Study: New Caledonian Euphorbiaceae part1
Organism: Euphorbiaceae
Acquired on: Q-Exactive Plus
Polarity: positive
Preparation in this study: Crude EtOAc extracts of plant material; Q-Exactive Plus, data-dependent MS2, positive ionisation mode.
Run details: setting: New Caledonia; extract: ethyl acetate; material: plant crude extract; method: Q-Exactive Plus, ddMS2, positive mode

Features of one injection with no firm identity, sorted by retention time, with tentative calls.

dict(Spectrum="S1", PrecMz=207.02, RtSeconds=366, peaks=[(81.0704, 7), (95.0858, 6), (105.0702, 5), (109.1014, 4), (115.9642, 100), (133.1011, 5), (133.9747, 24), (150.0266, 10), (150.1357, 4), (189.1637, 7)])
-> Unassigned.

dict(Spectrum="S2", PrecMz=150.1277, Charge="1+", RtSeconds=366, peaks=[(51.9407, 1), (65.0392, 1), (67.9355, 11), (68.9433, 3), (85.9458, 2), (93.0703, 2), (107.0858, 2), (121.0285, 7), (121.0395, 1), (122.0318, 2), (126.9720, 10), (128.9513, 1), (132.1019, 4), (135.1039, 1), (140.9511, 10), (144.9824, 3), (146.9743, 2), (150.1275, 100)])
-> Low-mass fragments fit 107.0858 C8H11+, 93.0703 C7H9+, 65.0392 C5H5+.

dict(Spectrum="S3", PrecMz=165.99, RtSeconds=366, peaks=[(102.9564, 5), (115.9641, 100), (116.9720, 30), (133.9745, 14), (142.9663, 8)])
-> Reads as inorganic or metal-containing ion.

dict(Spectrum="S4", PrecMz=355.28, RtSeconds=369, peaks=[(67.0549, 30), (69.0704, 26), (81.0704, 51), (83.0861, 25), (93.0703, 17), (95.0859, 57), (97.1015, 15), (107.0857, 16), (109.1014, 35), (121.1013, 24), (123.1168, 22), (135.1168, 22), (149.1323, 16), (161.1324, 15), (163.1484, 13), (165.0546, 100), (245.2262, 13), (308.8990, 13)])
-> Low-mass fragments fit 163.1484 C12H19+, 149.1323 C11H17+, 135.1168 C10H15+, 123.1168 C9H15+, 109.1014 C8H13+, 107.0857 C8H11+, 97.1015 C7H13+, 95.0859 C7H11+, 93.0703 C7H9+, 83.0861 C6H11+, 81.0704 C6H9+, 69.0704 C5H9+, 67.0549 C5H7+.

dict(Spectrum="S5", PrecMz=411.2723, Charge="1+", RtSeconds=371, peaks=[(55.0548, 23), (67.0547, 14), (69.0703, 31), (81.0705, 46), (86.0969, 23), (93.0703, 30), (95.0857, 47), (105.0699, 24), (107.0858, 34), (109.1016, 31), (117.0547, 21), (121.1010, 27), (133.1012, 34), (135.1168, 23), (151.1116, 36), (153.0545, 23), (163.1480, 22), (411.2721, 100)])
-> Low-mass fragments fit 163.1480 C12H19+, 135.1168 C10H15+, 133.1012 C10H13+, 117.0547 C5H9O3+, 109.1016 C8H13+, 107.0858 C8H11+, 105.0699 C8H9+, 95.0857 C7H11+, 93.0703 C7H9+, 86.0969 C5H12N+, 81.0705 C6H9+, 69.0703 C5H9+, 67.0547 C5H7+, 55.0548 C4H7+.

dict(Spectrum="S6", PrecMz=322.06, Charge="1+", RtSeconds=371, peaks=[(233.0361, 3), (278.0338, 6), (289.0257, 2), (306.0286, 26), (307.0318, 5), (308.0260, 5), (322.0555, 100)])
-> No confident match or formula.

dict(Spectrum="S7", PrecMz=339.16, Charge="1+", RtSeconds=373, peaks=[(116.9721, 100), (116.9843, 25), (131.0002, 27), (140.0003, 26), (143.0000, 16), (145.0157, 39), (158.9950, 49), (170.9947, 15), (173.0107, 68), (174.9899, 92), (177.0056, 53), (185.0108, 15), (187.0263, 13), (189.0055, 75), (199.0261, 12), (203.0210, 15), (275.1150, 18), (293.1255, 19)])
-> Not annotated.

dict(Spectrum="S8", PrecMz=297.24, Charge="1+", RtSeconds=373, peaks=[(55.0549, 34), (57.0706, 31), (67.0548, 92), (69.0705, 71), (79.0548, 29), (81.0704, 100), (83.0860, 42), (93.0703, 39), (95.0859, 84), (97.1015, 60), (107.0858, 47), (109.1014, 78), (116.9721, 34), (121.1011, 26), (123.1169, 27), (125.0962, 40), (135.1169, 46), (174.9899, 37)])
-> Low-mass fragments fit 97.1015 C7H13+, 95.0859 C7H11+, 93.0703 C7H9+, 83.0860 C6H11+, 81.0704 C6H9+, 79.0548 C6H7+, 69.0705 C5H9+, 67.0548 C5H7+, 57.0706 C4H9+, 55.0549 C4H7+.

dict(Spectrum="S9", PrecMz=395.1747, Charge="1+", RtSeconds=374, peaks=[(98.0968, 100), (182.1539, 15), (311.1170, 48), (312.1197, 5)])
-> Low-mass fragments fit 98.0968 C6H12N+.

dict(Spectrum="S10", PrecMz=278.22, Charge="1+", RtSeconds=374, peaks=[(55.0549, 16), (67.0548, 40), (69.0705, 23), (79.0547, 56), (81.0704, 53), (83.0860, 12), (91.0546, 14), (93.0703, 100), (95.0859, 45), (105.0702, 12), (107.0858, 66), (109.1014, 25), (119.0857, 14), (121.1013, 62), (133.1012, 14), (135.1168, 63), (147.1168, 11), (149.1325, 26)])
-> Ion formula C18H29O2+; adduct and structure open. What was isolated is the M+1 isotope of that ion.

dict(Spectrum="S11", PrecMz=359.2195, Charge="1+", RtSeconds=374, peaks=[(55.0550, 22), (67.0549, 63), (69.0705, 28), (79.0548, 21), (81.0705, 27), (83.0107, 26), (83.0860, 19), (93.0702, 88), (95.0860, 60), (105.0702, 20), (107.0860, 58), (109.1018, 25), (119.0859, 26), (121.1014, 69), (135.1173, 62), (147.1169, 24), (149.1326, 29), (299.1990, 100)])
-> Low-mass fragments fit 149.1326 C11H17+, 147.1169 C11H15+, 135.1173 C10H15+, 119.0859 C9H11+, 109.1018 C8H13+, 107.0860 C8H11+, 105.0702 C8H9+, 95.0860 C7H11+, 93.0702 C7H9+, 83.0860 C6H11+, 81.0705 C6H9+, 79.0548 C6H7+, 69.0705 C5H9+, 67.0549 C5H7+, 55.0550 C4H7+.

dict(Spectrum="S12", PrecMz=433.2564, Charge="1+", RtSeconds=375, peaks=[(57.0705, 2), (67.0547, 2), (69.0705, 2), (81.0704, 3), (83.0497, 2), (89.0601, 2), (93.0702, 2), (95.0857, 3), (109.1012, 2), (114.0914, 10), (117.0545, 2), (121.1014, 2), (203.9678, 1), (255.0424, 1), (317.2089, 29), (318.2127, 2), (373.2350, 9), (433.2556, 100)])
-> Low-mass fragments fit 117.0545 C5H9O3+, 114.0914 C6H12NO+, 109.1012 C8H13+, 95.0857 C7H11+, 93.0702 C7H9+, 89.0601 C4H9O2+, 83.0497 C5H7O+, 81.0704 C6H9+, 69.0705 C5H9+, 67.0547 C5H7+, 57.0705 C4H9+.

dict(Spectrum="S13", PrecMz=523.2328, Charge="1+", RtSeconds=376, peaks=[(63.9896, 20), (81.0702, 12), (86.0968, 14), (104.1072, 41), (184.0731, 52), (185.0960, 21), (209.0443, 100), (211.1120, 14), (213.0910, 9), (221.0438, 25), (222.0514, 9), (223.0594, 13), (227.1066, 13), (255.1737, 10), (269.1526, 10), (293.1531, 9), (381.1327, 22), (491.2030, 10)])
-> Low-mass fragments fit 104.1072 C5H14NO+, 86.0968 C5H12N+, 81.0702 C6H9+.

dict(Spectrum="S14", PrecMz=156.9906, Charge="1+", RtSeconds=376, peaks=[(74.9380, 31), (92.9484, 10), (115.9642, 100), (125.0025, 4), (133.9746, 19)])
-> Reads as inorganic or metal-containing ion.

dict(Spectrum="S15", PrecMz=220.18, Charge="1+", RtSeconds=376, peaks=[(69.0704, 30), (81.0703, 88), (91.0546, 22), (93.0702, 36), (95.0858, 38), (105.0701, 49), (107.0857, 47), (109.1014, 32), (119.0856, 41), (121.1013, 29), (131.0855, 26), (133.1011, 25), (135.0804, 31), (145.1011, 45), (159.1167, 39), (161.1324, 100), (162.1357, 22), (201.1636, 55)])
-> Low-mass fragments fit 161.1324 C12H17+, 159.1167 C12H15+, 145.1011 C11H13+, 133.1011 C10H13+, 131.0855 C10H11+, 119.0856 C9H11+, 109.1014 C8H13+, 107.0857 C8H11+, 105.0701 C8H9+, 95.0858 C7H11+, 93.0702 C7H9+, 91.0546 C7H7+, 81.0703 C6H9+, 69.0704 C5H9+.
